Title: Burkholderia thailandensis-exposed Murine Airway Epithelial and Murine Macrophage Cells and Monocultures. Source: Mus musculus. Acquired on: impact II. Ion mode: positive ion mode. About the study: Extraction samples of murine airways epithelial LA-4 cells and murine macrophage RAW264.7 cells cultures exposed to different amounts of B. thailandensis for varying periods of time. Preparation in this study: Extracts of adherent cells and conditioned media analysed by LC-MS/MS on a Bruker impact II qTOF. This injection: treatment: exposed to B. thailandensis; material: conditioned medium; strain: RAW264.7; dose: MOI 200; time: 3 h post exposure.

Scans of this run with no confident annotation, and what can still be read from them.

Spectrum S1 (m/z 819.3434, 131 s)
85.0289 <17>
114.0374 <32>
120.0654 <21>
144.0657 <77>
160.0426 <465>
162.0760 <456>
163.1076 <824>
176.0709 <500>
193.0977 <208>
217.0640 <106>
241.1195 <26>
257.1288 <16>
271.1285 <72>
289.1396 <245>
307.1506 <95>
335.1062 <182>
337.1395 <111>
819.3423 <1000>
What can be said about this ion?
By mass alone: 163.1076 C6H15N2O3+, 144.0657 C6H10NO3+. Formula: undetermined. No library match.

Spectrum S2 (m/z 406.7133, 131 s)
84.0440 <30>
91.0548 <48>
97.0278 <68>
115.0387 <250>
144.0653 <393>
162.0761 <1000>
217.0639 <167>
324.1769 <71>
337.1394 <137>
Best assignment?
By mass alone: 144.0653 C6H10NO3+, 115.0387 C5H7O3+. Formula: undetermined. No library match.

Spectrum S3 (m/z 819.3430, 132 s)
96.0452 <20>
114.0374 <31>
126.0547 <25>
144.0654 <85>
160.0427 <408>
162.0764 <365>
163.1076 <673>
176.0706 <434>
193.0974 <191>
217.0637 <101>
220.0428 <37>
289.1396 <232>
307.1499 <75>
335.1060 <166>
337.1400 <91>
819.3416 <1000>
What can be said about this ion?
By mass alone: 163.1076 C6H15N2O3+, 144.0654 C6H10NO3+. Formula: undetermined. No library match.
